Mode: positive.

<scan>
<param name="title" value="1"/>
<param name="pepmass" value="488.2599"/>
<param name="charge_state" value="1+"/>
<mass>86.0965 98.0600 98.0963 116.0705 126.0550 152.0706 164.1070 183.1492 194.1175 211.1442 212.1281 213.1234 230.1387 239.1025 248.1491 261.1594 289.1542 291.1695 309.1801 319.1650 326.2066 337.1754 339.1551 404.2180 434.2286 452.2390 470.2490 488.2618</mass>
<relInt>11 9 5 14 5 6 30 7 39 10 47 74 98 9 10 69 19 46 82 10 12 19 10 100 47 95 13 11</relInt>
<label>"C5H12N+" "C5H8NO+" "C6H12N+" "C5H10NO2+" "C6H8NO2+" "C8H10NO2+" "C10H14NO+" "C10H19N2O+" "C11H16NO2+" "C11H19N2O2+" "C11H18NO3+" "C10H17N2O3+" "C11H20NO4+" "C11H15N2O4+" "C11H22NO5+" "C15H21N2O2+" "" "C16H23N2O3+ (C6H15NO6 lost)" "C16H25N2O4+ (C6H13NO5 lost)" "" "C16H28N3O4+ (C6H10O5 lost)" "C17H25N2O5+ (C5H13NO4 lost)" "C16H23N2O6+ (C6H15NO3 lost)" "C21H30N3O5+ (CH8O4 lost)" "C22H32N3O6+ (3 H2O lost)" "C22H34N3O7+ (2 H2O lost)" "C22H36N3O8+ (H2O lost)" "precursor"</label>
</scan>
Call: C22H38N3O9+; most likely C22H37N3O9 as [M+H]+. No structure assigned. Estimated probability 0.85. tR 111 s.
Structure candidates for C22H37N3O9 [M+H]+, most likely first: CC(C)CC(NCC(=O)C(O)C(O)C(O)CO)C(=O)N1CCCC1C(=O)N1CCCC1C(=O)O (in silico), p=9%; CCC(C)C(NCC(=O)C(O)C(O)C(O)CO)C(=O)N1CCCC1C(=O)N1CCCC1C(=O)O (in silico), p=5%; other, p=86%

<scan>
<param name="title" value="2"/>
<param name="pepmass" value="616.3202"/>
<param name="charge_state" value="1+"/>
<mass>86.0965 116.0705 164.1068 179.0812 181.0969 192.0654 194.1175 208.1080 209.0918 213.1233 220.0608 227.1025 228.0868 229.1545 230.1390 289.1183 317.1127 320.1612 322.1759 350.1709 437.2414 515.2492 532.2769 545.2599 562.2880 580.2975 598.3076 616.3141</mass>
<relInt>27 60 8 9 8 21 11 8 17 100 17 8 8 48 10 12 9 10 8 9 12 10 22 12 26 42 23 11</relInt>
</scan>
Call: Mass differences fit H2O to 598.3076, 2 H2O to 580.2975, 3 H2O to 562.2880. By mass alone: 116.0705 C5H10NO2+, 86.0965 C5H12N+. tR 108 s.

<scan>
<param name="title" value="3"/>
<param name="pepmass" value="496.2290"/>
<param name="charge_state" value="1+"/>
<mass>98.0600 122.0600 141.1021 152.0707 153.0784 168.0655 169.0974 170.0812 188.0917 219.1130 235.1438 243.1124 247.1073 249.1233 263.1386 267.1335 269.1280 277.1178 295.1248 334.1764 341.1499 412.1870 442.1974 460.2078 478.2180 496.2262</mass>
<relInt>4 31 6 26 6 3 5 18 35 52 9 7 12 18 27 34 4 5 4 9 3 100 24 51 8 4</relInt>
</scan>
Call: Mass differences fit 2 H2O to 460.2078, 3 H2O to 442.1974. Formula candidates: C23H34N3O9+ 0.25. tR 111 s.

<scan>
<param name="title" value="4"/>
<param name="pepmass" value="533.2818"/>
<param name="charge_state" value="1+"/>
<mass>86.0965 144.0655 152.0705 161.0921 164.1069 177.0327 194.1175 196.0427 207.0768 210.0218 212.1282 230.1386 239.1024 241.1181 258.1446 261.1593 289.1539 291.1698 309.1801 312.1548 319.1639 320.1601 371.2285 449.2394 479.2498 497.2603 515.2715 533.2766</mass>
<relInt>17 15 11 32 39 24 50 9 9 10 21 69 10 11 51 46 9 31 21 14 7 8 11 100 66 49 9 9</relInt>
<label>"C5H12N+" "C6H10NO3+" "C8H10NO2+" "C6H13N2O3+" "C10H14NO+" "" "C11H16NO2+" "" "C10H11N2O3+" "" "C11H18NO3+" "C11H20NO4+" "C11H15N2O4+" "C11H17N2O4+" "C11H20N3O4+" "C15H21N2O2+" "C16H21N2O3+" "C16H23N2O3+" "C16H25N2O4+" "C14H22N3O5+" "" "" "C17H31N4O5+ (C6H10O5 lost)" "" "C23H35N4O7+ (3 H2O lost)" "C23H37N4O8+ (2 H2O lost)" "C23H39N4O9+ (H2O lost)" "precursor"</label>
</scan>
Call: C23H41N4O10+; most likely C23H40N4O10 as [M+H]+. No structure assigned. Estimated probability 0.88. tR 107 s.

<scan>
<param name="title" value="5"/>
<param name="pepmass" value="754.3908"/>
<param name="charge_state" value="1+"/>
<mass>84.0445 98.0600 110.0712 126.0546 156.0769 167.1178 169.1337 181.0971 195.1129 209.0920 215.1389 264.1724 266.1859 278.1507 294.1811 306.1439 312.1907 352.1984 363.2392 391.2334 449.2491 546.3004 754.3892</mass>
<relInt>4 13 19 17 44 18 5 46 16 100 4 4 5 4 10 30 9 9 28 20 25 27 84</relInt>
<label>"" "C5H8NO+" "C5H8N3+" "C6H8NO2+" "C6H10N3O2+" "C9H15N2O+" "C9H17N2O+" "C9H13N2O2+" "C10H15N2O2+" "C10H13N2O3+" "" "" "C14H24N3O2+" "" "C15H24N3O3+" "" "" "" "" "" "" "" "precursor"</label>
</scan>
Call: C36H52N9O9+; most likely C36H51N9O9 as [M+H]+. No structure assigned. Estimated probability 0.76. tR 108 s.
Structure candidates for C36H51N9O9 [M+H]+, most likely first: CC(C)C(NC(=O)C1CCCN1C(=O)C1CCCN1C(=O)C1CCCN1C(=O)C1CCCN1C(=O)C1CCC(=O)N1)C(=O)NC(Cc1cnc[nH]1)C(=O)O (in silico), p=22%; other, p=78%

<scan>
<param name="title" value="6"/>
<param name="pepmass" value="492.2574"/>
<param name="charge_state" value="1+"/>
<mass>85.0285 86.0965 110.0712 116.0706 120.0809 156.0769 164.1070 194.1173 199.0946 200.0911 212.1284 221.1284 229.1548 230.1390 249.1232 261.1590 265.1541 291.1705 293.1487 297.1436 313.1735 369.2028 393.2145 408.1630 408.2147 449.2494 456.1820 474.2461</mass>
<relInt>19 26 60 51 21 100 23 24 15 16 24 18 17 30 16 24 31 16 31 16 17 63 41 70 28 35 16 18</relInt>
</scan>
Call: Mass differences fit H2O to 474.2461. By mass alone: 120.0809 C8H10N+, 116.0706 C5H10NO2+, 86.0965 C5H12N+, 85.0285 C4H5O2+. tR 104 s.

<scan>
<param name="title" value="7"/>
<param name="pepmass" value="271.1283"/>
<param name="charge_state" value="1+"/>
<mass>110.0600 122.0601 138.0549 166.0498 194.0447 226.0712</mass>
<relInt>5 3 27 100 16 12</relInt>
<label>"C6H8NO+ (C6H11NO4 lost)" "" "C7H8NO2+ (C5H11NO3 lost)" "C8H8NO3+ (C4H11NO2 lost)" "C9H8NO4+ (C3H11NO lost)" "C10H12NO5+ (C2H7N lost)"</label>
</scan>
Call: Best ion formula, uncertain: C12H19N2O5+. Estimated probability 0.52. tR 114 s.
Structure candidates for C12H15NO5 [M+NH4]+, most likely first: CCOC1Oc2cc(OC)ccc2N(OC)C1=O (in silico), p=11%; other, p=89%

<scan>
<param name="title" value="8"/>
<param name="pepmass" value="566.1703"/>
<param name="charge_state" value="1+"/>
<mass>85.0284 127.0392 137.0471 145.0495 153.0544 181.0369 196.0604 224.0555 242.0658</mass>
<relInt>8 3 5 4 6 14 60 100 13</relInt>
<label>"C4H5O2+" "" "" "C6H9O4+" "C8H9O3+" "C8H7NO4+•" "C9H10NO4+" "C10H10NO5+" "C10H12NO6+"</label>
</scan>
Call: Best ion formula, uncertain: C22H32NO16+. Estimated probability 0.82. tR 109 s.

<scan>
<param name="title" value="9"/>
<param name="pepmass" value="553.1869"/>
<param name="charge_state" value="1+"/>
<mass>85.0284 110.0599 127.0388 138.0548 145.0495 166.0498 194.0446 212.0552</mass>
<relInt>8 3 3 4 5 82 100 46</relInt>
<label>"C4H5O2+" "" "" "" "C6H9O4+" "C8H8NO3+" "C9H8NO4+" "C9H10NO5+"</label>
</scan>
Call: Tentatively DIBOA dihexose, COc1ccc2c(c1)OC(OC1OC(CO)C(O)C(OC3OC(CO)C(O)C(O)C3O)C1O)C(=O)N2O or a related isomer (C21H29NO15, [M+NH4]+). Likely class: Benzoxazines. Estimated probability 0.53. tR 110 s.
Structure candidates for C21H29NO15 [M+NH4]+, most likely first: DIBOA dihexose, COc1ccc2c(c1)OC(OC1OC(CO)C(O)C(OC3OC(CO)C(O)C(O)C3O)C1O)C(=O)N2O, p=26%; COc1ccc2c(c1)OC(OC1OC(CO)C(O)C(O)C1O)C(=O)N2OC1OC(CO)C(O)C(O)C1O, p=13%; COc1ccc2c(c1)OC(OC1OC(COC3OC(CO)C(O)C(O)C3O)C(O)C(O)C1O)C(=O)N2O (in silico), p=5%; COc1ccc2c(c1)OC(OC1OC(CO)C(OC3OC(CO)C(O)C(O)C3O)C(O)C1O)C(=O)N2O (in silico), p=3%; DIMBOA + O-Hex-Hex, COc1ccc2c(c1)OC(OC1OC(CO)C(O)C(O)C1OC1OC(CO)C(O)C(O)C1O)C(=O)N2O (in silico), p=3%; other, p=50%

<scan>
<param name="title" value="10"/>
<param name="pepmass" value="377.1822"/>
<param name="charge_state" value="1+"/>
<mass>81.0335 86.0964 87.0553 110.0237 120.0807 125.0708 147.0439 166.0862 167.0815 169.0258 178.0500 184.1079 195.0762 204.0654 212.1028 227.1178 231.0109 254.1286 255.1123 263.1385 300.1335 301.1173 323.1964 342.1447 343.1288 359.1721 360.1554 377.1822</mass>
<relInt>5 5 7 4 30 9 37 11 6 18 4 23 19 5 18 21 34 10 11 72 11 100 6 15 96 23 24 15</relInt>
<label>"C5H5O+" "C5H12N+" "C3H7N2O+" "" "C8H10N+" "C6H9N2O+" "C9H7O2+" "C9H12NO2+" "C8H11N2O2+" "" "C9H8NO3+ (C9H17N3O2 lost)" "C8H14N3O2+ (C10H11NO3 lost)" "C9H11N2O3+ (C9H14N2O2 lost)" "C11H10NO3+ (C7H15N3O2 lost)" "C9H14N3O3+ (C9H11NO2 lost)" "C14H15N2O+ (C4H10N2O4 lost)" "" "C15H16N3O+ (C3H9NO4 lost)" "C15H15N2O2+ (C3H10N2O3 lost)" "C14H19N2O3+ (C4H6N2O2 lost)" "C16H18N3O3+ (C2H7NO2 lost)" "C16H17N2O4+ (C2H8N2O lost)" "" "C18H20N3O4+ (H2O + NH3 lost)" "" "C18H23N4O4+ (H2O lost)" "C18H22N3O5+ (NH3 lost)" "precursor"</label>
</scan>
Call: Tentatively Asn-Pro-Phe, NC(=O)CC(N)C(=O)N1CCCC1C(=O)NC(Cc1ccccc1)C(=O)O or a related isomer (C18H24N4O5, [M+H]+). Estimated probability 0.59. tR 114 s.
Structure candidates for C18H24N4O5 [M+H]+, most likely first: Asn-Pro-Phe, NC(=O)CC(N)C(=O)N1CCCC1C(=O)NC(Cc1ccccc1)C(=O)O, p=59%; other, p=41%

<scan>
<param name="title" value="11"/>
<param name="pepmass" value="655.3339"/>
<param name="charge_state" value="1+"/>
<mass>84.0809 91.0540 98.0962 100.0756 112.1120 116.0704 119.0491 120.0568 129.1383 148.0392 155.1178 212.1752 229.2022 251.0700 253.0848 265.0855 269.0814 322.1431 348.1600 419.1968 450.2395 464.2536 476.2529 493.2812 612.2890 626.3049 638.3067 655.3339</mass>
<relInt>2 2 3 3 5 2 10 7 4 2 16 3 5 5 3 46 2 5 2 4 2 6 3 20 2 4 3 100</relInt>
<label>"C5H10N+" "" "C6H12N+" "C5H10NO+" "C7H14N+" "" "C8H7O+" "C8H8O+•" "C7H17N2+" "" "C8H15N2O+" "C11H22N3O+" "C11H25N4O+" "C16H11O3+" "" "C17H13O3+" "" "C20H20NO3+" "" "C25H27N2O4+" "C26H32N3O4+" "C27H34N3O4+ (C7H13NO5 lost)" "C28H34N3O4+ (C6H13NO5 lost)" "C28H37N4O4+ (C6H10O5 lost)" "C32H42N3O9+ (C2H5N lost)" "C33H44N3O9+ (CH3N lost)" "C34H44N3O9+ (NH3 lost)" "precursor"</label>
</scan>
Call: C34H47N4O9+; most likely C34H46N4O9 as [M+H]+. No structure assigned. Estimated probability 0.89. tR 101 s.

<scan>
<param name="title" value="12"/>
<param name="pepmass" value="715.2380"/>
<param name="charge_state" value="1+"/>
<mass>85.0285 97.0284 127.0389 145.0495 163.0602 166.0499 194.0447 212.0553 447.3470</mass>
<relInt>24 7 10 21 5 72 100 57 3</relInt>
<label>"C4H5O2+" "C5H5O2+" "C6H7O3+" "C6H9O4+" "C6H11O5+" "C8H8NO3+" "C9H8NO4+" "C9H10NO5+" ""</label>
</scan>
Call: Tentatively HMBOA dihexose, COc1ccc2c(c1)OC(OC1OC(CO)C(O)C(OC3OC(CO)C(OC4OC(CO)C(O)C(O)C4O)C(O)C3O)C1O)C(=O)N2O or a related isomer (C27H39NO20, [M+NH4]+). Likely class: Benzoxazines. Estimated probability 0.52. tR 101 s.
Structure candidates for C27H39NO20 [M+NH4]+, most likely first: HMBOA dihexose, COc1ccc2c(c1)OC(OC1OC(CO)C(O)C(OC3OC(CO)C(OC4OC(CO)C(O)C(O)C4O)C(O)C3O)C1O)C(=O)N2O, p=23%; other, p=77%

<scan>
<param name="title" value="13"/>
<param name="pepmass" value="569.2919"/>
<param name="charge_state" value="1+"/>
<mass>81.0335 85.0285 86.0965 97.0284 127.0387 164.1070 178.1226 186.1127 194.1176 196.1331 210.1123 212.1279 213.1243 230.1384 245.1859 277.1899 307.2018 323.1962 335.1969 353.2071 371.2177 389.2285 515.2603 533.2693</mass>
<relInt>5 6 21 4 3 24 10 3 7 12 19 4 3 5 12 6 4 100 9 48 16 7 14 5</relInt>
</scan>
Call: Mass differences fit 3 H2O to 515.2603, C12H20O10 to 245.1859. By mass alone: 86.0965 C5H12N+, 85.0285 C4H5O2+. tR 113 s.

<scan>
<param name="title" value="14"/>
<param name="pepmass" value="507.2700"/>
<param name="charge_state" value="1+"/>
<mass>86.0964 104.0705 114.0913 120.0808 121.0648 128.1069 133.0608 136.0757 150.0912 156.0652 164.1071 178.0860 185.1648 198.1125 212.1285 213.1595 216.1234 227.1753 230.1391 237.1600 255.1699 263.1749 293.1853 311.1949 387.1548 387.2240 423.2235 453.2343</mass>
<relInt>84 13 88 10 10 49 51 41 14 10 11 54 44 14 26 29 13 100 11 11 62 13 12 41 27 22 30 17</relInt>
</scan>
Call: By mass alone: 120.0808 C8H10N+, 104.0705 C4H10NO2+, 86.0964 C5H12N+. Formula candidates: C26H39N2O8+ 0.14. tR 114 s.

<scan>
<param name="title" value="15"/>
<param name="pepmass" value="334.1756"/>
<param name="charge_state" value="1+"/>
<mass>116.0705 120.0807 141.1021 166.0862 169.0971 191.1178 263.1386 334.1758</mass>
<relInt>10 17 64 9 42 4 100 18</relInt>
<label>"C5H10NO2+" "C8H10N+" "C7H13N2O+ (C10H11NO3 lost)" "C9H12NO2+ (C8H12N2O2 lost)" "C8H13N2O2+ (C9H11NO2 lost)" "C11H15N2O+ (C6H9NO3 lost)" "C14H19N2O3+ (C3H5NO lost)" "precursor"</label>
</scan>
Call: [M+H]+ of C17H23N3O4; probably Ala-Pro-Phe, CC(N)C(=O)N1CCCC1C(=O)NC(Cc1ccccc1)C(=O)O or a near isomer. Estimated probability 0.74. tR 114 s.
Structure candidates for C17H23N3O4 [M+H]+, most likely first: Ala-Pro-Phe, CC(N)C(=O)N1CCCC1C(=O)NC(Cc1ccccc1)C(=O)O, p=74%; other, p=26%

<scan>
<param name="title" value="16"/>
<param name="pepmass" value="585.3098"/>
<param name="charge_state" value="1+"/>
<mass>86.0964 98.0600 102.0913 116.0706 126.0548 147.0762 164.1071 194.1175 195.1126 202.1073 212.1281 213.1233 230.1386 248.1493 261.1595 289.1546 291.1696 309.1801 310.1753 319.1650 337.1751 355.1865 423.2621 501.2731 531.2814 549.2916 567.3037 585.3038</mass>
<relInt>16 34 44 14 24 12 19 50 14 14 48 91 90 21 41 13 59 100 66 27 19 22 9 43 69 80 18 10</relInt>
<label>"C5H12N+" "C5H8NO+" "C5H12NO+" "C5H10NO2+" "C6H8NO2+" "C5H11N2O3+" "C10H14NO+" "C11H16NO2+" "C10H15N2O2+" "C9H16NO4+" "C11H18NO3+" "C10H17N2O3+" "C11H20NO4+" "C11H22NO5+" "C15H21N2O2+" "C16H21N2O3+" "C16H23N2O3+" "C16H25N2O4+" "C15H24N3O4+" "C17H23N2O4+" "C17H25N2O5+" "C17H27N2O6+" "C21H35N4O5+ (C6H10O5 lost)" "C26H37N4O6+ (CH8O4 lost)" "C27H39N4O7+ (3 H2O lost)" "C27H41N4O8+ (2 H2O lost)" "C27H43N4O9+ (H2O lost)" ""</label>
</scan>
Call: C27H45N4O10+; most likely C27H44N4O10 as [M+H]+. No structure assigned. Estimated probability 0.87. tR 111 s.
Structure candidates for C27H44N4O10 [M+H]+, most likely first: CC(C)CC(NCC(=O)C(O)C(O)C(O)CO)C(=O)N1CCCC1C(=O)N1CCCC1C(=O)N1CCCC1C(=O)O (in silico), p=11%; CCC(C)C(NCC(=O)C(O)C(O)C(O)CO)C(=O)N1CCCC1C(=O)N1CCCC1C(=O)N1CCCC1C(=O)O (in silico), p=3%; other, p=86%

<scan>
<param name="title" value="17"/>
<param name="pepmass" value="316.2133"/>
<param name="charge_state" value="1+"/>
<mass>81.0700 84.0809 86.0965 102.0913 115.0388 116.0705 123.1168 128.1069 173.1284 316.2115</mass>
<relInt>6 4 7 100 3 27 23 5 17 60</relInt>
<label>"C6H9+" "" "C5H12N+" "C5H12NO+" "" "C5H10NO2+" "C9H15+ (C7H15NO5 lost)" "C7H14NO+ (C9H16O4 lost)" "" "precursor"</label>
</scan>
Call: Best ion formula, uncertain: C16H30NO5+. A better scan would help confirm this. Estimated probability 0.60. tR 106 s.
Structure candidates for C16H29NO5 [M+H]+, most likely first: COC(=O)CCC(=O)OCCN1C(C)(C)CC(O)CC1(C)C, p=19%; other, p=81%

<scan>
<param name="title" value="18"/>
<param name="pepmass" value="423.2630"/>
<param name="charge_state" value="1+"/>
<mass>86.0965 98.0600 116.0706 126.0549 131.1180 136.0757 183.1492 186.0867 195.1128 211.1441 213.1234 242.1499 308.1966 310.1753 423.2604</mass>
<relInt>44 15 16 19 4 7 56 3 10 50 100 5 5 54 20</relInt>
<label>"C5H12N+" "C5H8NO+" "C5H10NO2+" "C6H8NO2+" "C6H15N2O+" "C8H10NO+" "C10H19N2O+" "" "C10H15N2O2+" "C11H19N2O2+" "C10H17N2O3+" "C11H20N3O3+ (C10H15NO2 lost)" "C16H26N3O3+ (C5H9NO2 lost)" "C15H24N3O4+ (C6H11NO lost)" "precursor"</label>
</scan>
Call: C21H35N4O5+; most likely C21H34N4O5 as [M+H]+. No structure assigned. Likely class: Polypeptides. A better scan would help confirm this. Estimated probability 0.84. tR 105 s.
Structure candidates for C21H34N4O5 [M+H]+, most likely first: CC(C)CC(N)C(=O)N1CCCC1C(=O)N1CCCC1C(=O)N1CCCC1C(=O)O (in silico), p=10%; CCC(C)C(N)C(=O)N1CCCC1C(=O)N1CCCC1C(=O)N1CCCC1C(=O)O (in silico), p=7%; other, p=83%

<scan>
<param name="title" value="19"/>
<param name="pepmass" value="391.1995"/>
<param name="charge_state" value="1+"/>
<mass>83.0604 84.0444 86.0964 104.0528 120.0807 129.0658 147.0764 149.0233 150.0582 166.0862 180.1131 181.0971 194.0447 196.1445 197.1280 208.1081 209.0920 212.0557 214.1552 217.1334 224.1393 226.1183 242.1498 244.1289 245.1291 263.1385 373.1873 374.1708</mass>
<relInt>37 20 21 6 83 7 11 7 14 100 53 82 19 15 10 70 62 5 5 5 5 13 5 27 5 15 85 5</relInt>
<label>"C4H7N2+" "C4H6NO+" "C5H12N+" "" "C8H10N+" "C5H9N2O2+" "C5H11N2O3+" "C8H5O3+" "" "C9H12NO2+" "C9H14N3O+" "C9H13N2O2+" "C9H8NO4+ (C10H19N3O lost)" "C10H18N3O+ (C9H9NO4 lost)" "C10H17N2O2+ (C9H10N2O3 lost)" "C10H14N3O2+ (C9H13NO3 lost)" "C10H13N2O3+ (C9H14N2O2 lost)" "C9H10NO5+ (C10H17N3 lost)" "C10H20N3O2+ (C9H7NO3 lost)" "C13H17N2O+ (C6H10N2O4 lost)" "C11H18N3O2+ (C8H9NO3 lost)" "C10H16N3O3+ (C9H11NO2 lost)" "C11H20N3O3+ (C8H7NO2 lost)" "C10H18N3O4+ (C9H9NO lost)" "C14H17N2O2+ (C5H10N2O3 lost)" "C14H19N2O3+ (C5H8N2O2 lost)" "C19H25N4O4+ (H2O lost)" "C19H24N3O5+ (NH3 lost)"</label>
</scan>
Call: Tentatively Gln-Pro-Phe, NC(=O)CCC(N)C(=O)N1CCCC1C(=O)NC(Cc1ccccc1)C(=O)O or a related isomer (C19H26N4O5, [M+H]+). Estimated probability 0.51. tR 107 s.
Structure candidates for C19H26N4O5 [M+H]+, most likely first: Gln-Phe-Pro, NC(=O)CCC(N)C(=O)NC(Cc1ccccc1)C(=O)N1CCCC1C(=O)O, p=11%; Gln-Pro-Phe, NC(=O)CCC(N)C(=O)N1CCCC1C(=O)NC(Cc1ccccc1)C(=O)O, p=6%; other, p=83%

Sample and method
Species: Zea mays, Bacillus subtilis
Instrument: Q-Exactive
Preparation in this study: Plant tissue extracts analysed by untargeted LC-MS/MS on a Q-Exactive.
Run details: time: time point T2; material: seed
Data set: Corn Time Laps II
Accession: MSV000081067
